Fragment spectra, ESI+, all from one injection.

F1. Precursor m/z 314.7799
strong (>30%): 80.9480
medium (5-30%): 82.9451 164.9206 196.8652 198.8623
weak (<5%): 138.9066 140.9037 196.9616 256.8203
Likely inorganic or metal-containing ion. RT 47 s.

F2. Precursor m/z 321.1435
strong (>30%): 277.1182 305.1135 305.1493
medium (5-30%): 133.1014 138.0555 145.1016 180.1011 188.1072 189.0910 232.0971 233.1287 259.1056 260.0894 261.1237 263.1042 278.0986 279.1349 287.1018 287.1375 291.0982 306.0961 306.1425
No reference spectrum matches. Formula: undetermined. Low-mass fragments fit 145.1016 C11H13+, 138.0555 C7H8NO2+, 133.1014 C10H13+. RT 92 s.

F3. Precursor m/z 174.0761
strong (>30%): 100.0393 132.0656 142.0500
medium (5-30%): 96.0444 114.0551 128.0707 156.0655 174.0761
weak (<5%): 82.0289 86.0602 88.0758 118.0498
Fragments: 156.0655 C7H10NO3+, 142.0500 C6H8NO3+, 132.0656 C5H10NO3+, 128.0707 C6H10NO2+, 114.0551 C5H8NO2+, 100.0393 C4H6NO2+. Ion C7H12NO4+, likely [M+H]+ of C7H11NO4; structure open. RT 95 s.

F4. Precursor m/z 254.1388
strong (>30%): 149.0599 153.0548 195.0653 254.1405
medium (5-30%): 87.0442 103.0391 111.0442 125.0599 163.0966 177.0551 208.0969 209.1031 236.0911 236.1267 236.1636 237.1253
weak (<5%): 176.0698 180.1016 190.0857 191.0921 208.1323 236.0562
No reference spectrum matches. Ranked ion formulas (unconfirmed): C13H20NO4+ (66% of fragment height). The first would be C13H19NO4 as [M+H]+. Assuming C13H20NO4+: peaks explained: 195.0653 C10H11O4+, 153.0548 C8H9O3+, 149.0599 C9H9O2+. Precursor loses C3H9N to 195.0653. RT 109 s.

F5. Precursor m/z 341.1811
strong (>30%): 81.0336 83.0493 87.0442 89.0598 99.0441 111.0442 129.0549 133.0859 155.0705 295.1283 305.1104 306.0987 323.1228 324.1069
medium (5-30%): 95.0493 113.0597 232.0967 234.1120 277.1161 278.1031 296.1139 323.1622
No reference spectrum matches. Formula: undetermined. Low-mass fragments fit 111.0442 C6H7O2+, 99.0441 C5H7O2+, 89.0598 C4H9O2+, 87.0442 C4H7O2+, 83.0493 C5H7O+. RT 133 s.

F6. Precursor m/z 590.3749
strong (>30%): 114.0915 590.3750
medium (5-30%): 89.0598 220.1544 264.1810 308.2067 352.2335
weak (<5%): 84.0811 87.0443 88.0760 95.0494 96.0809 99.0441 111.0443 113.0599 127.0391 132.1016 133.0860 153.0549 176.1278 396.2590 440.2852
Main product ions: 264.1810 C12H26NO5+, 220.1544 C10H22NO4+, 114.0915 C6H12NO+. Ion formula probably C26H56NO13+. RT 225 s.
Structure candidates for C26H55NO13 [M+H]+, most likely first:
OCCOCCOCCOCCOCCOCCNCCOCCOCCOCCOCCOCCOCCO (0.06)
NCCOCCOCCOCCOCCOCCOCCOCCOCCOCCOCCOCCOCCO (0.05)
other (0.89)

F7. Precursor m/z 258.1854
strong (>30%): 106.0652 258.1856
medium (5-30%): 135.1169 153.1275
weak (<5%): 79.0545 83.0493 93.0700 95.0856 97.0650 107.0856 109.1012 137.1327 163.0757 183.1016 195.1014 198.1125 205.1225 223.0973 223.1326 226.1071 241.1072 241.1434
Fragments: 153.1275 C10H17O+, 135.1169 C10H15+, 106.0652 C7H8N+. Ion C17H24NO+, likely [M+H]+ of C17H23NO; structure open. RT 304 s.

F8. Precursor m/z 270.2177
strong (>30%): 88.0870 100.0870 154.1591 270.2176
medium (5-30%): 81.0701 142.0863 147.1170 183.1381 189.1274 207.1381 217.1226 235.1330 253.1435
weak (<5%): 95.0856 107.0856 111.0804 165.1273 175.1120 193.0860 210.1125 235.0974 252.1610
Fragment formulas: 183.1381 C11H19O2+, 154.1591 C10H20N+, 147.1170 C11H15+, 142.0863 C7H12NO2+, 100.0870 C4H10N3+, 88.0870 C3H10N3+. Ion C14H28N3O2+, likely [M+H]+ of C14H27N3O2; structure open. RT 363 s.

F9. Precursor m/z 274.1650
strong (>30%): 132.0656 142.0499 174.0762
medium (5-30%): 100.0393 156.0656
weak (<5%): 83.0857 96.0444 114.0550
Main product ions: 174.0762 C7H12NO4+, 142.0499 C6H8NO3+, 132.0656 C5H10NO3+. Ion formula probably C13H24NO5+. RT 382 s.

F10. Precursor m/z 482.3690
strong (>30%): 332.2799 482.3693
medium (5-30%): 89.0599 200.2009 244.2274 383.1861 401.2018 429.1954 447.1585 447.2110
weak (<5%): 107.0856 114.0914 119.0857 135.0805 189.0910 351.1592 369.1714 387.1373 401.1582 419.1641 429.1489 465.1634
Ion formula probably C24H52NO8+. The call may need more than this one scan. RT 386 s.

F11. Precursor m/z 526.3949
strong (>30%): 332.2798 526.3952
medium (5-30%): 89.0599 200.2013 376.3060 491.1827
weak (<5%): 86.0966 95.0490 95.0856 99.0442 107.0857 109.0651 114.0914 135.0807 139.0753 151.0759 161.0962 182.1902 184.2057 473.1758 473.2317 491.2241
Fragment formulas: 376.3060 C20H42NO5+, 332.2798 C18H38NO4+, 200.2013 C12H26NO+, 89.0599 C4H9O2+. Ion C26H56NO9+, likely [M+H]+ of C26H55NO9; structure open. RT 391 s.
Structure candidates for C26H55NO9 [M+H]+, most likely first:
CCCCCCCCN(CCOCCOCCOCCO)CCOCCOCCOCCOCCO (in silico) (0.10)
other (0.90)

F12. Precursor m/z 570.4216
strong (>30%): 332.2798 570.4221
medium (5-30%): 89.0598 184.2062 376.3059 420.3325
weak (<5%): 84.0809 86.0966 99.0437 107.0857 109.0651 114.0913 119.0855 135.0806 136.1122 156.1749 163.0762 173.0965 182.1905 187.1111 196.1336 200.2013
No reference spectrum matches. Ranked ion formulas (unconfirmed): C28H60NO10+ (97% of fragment height). Assuming C28H60NO10+: fragments: 420.3325 C22H46NO6+, 376.3059 C20H42NO5+, 332.2798 C18H38NO4+, 196.1336 C11H18NO2+, 184.2062 C12H26N+, 89.0598 C4H9O2+. RT 396 s.

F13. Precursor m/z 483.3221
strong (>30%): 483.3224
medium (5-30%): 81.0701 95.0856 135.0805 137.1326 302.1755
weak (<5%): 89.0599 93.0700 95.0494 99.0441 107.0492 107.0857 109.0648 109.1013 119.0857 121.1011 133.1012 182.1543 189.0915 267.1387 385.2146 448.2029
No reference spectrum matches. Ranked ion formulas (unconfirmed): C29H43N2O4+ (97% of fragment height). The first would be C29H42N2O4 as [M+H]+. Assuming C29H43N2O4+: peaks explained: 302.1755 C18H24NO3+, 267.1387 C18H19O2+, 137.1326 C10H17+, 135.0805 C9H11O+, 95.0856 C7H11+, 81.0701 C6H9+. RT 440 s.

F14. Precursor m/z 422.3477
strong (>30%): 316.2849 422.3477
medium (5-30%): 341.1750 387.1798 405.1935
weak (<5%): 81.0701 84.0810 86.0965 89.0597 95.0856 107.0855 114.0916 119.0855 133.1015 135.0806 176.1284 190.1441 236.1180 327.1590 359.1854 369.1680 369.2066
Ion formula probably C22H48NO6+. A better scan would help confirm this. RT 446 s.

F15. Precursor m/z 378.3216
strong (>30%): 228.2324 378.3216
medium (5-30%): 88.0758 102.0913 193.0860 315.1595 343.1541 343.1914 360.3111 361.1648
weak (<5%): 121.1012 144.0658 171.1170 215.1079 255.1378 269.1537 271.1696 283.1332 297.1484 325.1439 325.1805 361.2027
Peaks explained: 360.3111 C20H42NO4+, 228.2324 C14H30NO+, 88.0758 C4H10NO+. [M+H]+ of C20H43NO5; a weak lead is CCCCCCCCCCN(CCO)CCOCCOCCOCCO or something close to it. RT 450 s.
Structure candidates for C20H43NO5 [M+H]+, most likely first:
CCCCCCCCCCN(CCO)CCOCCOCCOCCO (0.53)
other (0.47)

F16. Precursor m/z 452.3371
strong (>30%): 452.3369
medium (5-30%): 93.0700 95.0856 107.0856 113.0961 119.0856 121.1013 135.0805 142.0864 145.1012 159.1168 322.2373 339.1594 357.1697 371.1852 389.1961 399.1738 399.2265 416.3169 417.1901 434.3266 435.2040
Main product ions: 434.3266 C26H44NO4+, 95.0856 C7H11+. The ion is C26H46NO5+. RT 458 s.

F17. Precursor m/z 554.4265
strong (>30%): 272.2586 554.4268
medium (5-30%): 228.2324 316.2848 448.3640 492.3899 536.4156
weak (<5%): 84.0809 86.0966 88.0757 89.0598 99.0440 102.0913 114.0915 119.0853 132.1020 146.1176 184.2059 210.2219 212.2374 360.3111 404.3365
Ion C28H60NO9+, likely [M+H]+ of C28H59NO9; structure open. A better scan would help confirm this. RT 462 s.
Structure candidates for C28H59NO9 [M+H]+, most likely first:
CCCCCCCCCCN(CCOCCOCCOCCO)CCOCCOCCOCCOCCO (in silico) (0.15)
other (0.85)

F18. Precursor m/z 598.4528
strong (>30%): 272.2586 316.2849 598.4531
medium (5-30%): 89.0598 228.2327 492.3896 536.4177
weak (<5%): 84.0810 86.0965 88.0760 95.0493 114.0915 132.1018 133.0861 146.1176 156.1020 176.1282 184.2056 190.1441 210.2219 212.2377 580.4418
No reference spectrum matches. Ranked ion formulas (unconfirmed): C30H64NO10+ (100% of fragment height). The first would be C30H63NO10 as [M+H]+. Assuming C30H64NO10+: assigned ions: 316.2849 C18H38NO3+, 272.2586 C16H34NO2+, 228.2327 C14H30NO+. RT 463 s.

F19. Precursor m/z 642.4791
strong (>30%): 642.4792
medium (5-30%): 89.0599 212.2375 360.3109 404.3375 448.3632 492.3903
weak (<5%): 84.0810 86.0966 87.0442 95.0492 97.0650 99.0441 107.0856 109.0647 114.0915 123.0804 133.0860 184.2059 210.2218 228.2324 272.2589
Main product ions: 448.3632 C24H50NO6+, 404.3375 C22H46NO5+. Ion formula probably C32H68NO11+. RT 470 s.

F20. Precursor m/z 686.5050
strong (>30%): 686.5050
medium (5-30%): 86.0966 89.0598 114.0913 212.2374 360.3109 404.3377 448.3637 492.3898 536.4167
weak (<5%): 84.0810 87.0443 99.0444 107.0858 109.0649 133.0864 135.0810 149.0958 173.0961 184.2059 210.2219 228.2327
Peaks explained: 448.3637 C24H50NO6+, 360.3109 C20H42NO4+. Ion formula probably C34H72NO12+. RT 471 s.
Structure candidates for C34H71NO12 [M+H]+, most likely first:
CCCCCCCCCCN(CCOCCOCCOCCOCCOCCO)CCOCCOCCOCCOCCOCCO (in silico) (0.13)
other (0.87)

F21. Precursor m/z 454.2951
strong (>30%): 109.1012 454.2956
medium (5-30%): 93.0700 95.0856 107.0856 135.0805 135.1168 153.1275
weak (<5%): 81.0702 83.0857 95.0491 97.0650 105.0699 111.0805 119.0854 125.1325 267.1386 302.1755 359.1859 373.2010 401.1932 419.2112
Main product ions: 135.1168 C10H15+, 109.1012 C8H13+. Ion formula probably C28H40NO4+. RT 474 s.

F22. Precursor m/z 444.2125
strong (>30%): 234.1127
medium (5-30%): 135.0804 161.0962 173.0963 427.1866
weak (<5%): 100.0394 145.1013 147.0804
Fragments: 427.1866 C23H27N2O6+, 234.1127 C13H16NO3+, 173.0963 C12H13O+, 161.0962 C11H13O+, 147.0804 C10H11O+, 135.0804 C9H11O+. Likely CC(C)(c1ccc(OCC2CNC(=O)O2)cc1)c1ccc(OCC2CNC(=O)O2)cc1 (C23H26N2O6, [M+NH4]+). Likely class: Benzene and substituted derivatives. RT 491 s.
Structure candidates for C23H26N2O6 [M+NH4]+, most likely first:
CC(C)(c1ccc(OCC2CNC(=O)O2)cc1)c1ccc(OCC2CNC(=O)O2)cc1 (0.73)
other (0.27)

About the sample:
Source given for the study: environmental samples
MS platform: Q Exactive
Study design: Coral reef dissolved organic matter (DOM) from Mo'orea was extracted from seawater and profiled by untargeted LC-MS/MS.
Material: seawater DOM (PPL extract)
Method: Q Exactive LC-MS/MS, PPL extract
Setting: coral reef, Mo'orea
Title: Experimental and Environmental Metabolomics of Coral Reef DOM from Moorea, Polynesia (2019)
